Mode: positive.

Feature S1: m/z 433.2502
# Major [>20%]
98.9842 [H4O4P+],265.0621 [C13H14O4P+],321.1248 [C17H22O4P+],377.1874 [C21H30O4P+]
# Moderate [5-20%]
95.0856 [C7H11+],109.1011 [C8H13+],123.1166 [C9H15+],135.0802 [C9H11O+]
# Minor [<5%]
96.0809,97.1012,107.0855,111.1169,121.1009,123.0804,135.1165,137.0959 [C9H13O+],137.1325,149.0598,151.1475,320.1134,375.3607,376.1761
Call: Ion C25H38O4P+, likely [M+H]+ of C25H37O4P; structure open. Confidence 0.83. Retention 39.6 min.

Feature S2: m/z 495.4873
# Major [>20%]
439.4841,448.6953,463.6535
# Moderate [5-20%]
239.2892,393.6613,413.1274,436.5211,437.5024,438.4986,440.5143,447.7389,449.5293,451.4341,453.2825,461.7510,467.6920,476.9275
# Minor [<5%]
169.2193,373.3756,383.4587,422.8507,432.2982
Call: Ion formula C31H63N2O2+; adduct and structure open. This scan alone may not settle the call. Retention 39.7 min.

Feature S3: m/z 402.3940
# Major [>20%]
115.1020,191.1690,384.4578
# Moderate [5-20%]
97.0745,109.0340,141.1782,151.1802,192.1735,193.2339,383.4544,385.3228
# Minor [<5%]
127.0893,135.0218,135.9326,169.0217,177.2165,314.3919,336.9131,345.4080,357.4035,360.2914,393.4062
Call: Ion formula probably C24H52NO3+. This scan alone may not settle the call. Much of the strong signal is not assigned to this ion. Retention 39.8 min.

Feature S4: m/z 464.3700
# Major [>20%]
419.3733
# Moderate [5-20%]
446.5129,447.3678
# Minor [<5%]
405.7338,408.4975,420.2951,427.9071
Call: Ranked ion formulas (unconfirmed): C28H50NO4+, score 0.19. Retention 40.0 min.

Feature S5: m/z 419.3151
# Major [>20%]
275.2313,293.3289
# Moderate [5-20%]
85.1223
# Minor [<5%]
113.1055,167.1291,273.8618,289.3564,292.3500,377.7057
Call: Ion formula C26H43O4+; adduct and structure open. This scan alone may not settle the call. Much of the strong signal is not assigned to this ion. Retention 40.0 min.

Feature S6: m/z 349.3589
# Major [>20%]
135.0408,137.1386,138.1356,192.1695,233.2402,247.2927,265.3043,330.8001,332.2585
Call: Ion formula probably C23H45N2+. This scan alone may not settle the call. Much of the strong signal is not assigned to this ion. Retention 40.0 min.

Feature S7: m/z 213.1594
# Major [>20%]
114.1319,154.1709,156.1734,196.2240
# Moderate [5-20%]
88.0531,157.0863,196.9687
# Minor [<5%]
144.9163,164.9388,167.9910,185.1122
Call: Ion formula C11H21N2O2+; adduct and structure open. This scan alone may not settle the call. Much of the strong signal is not assigned to this ion. Retention 40.0 min.

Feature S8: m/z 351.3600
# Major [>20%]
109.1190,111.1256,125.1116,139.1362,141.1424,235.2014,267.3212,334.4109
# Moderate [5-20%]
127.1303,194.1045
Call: Ion formula probably C24H47O+. This scan alone may not settle the call. Much of the strong signal is not assigned to this ion. Retention 40.1 min.

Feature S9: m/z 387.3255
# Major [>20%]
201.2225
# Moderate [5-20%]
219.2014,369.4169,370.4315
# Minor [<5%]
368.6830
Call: Ranked ion formulas (unconfirmed): C26H43O2+, score 0.64. Retention 40.1 min.

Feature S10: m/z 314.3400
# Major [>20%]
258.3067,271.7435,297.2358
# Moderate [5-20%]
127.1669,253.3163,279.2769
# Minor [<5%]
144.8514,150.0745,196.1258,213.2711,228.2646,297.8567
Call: Ion formula probably C20H44NO+. This scan alone may not settle the call. Much of the strong signal is not assigned to this ion. Retention 40.1 min.

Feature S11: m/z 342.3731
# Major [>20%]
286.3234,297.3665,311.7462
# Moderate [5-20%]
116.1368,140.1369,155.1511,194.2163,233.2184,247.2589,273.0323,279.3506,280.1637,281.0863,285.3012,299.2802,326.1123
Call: Ion formula probably C22H48NO+. This scan alone may not settle the call. Much of the strong signal is not assigned to this ion. Retention 40.2 min.

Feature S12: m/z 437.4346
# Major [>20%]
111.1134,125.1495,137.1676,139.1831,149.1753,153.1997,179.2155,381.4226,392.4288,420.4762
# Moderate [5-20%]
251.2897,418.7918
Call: Ion formula C29H57O2+; adduct and structure open. This scan alone may not settle the call. Much of the strong signal is not assigned to this ion. Retention 40.2 min.

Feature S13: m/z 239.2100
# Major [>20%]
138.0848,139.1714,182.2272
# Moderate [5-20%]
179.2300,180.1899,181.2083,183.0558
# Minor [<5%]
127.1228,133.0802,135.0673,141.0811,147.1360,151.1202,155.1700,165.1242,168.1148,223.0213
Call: Ion formula C14H27N2O+; adduct and structure open. This scan alone may not settle the call. Much of the strong signal is not assigned to this ion. Retention 40.3 min.

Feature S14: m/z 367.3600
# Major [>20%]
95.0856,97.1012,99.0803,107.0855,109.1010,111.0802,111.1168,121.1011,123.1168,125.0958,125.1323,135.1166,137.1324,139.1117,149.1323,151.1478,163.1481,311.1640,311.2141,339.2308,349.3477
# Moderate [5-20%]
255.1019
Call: Small ions: 163.1481 C12H19+, 151.1478 C11H19+, 149.1323 C11H17+, 137.1324 C10H17+, 135.1166 C10H15+, 125.1323 C9H17+, 123.1168 C9H15+, 121.1011 C9H13+, 111.1168 C8H15+, 109.1010 C8H13+, 107.0855 C8H11+, 97.1012 C7H13+, 95.0856 C7H11+. Retention 40.3 min.

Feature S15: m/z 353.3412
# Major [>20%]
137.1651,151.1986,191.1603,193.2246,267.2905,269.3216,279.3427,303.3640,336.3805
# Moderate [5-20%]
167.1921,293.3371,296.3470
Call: Ion formula C23H45O2+; adduct and structure open. This scan alone may not settle the call. Much of the strong signal is not assigned to this ion. Retention 40.4 min.

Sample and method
Source: Homo sapiens
Acquired on: LTQ Orbitrap Velos
Sample: method: lipidomics LC-MS/MS positive mode, HSS T3 column, LTQ Orbitrap Velos; treatment: mock infection; time: 24 h; material: primary human airway epithelial cells
Title: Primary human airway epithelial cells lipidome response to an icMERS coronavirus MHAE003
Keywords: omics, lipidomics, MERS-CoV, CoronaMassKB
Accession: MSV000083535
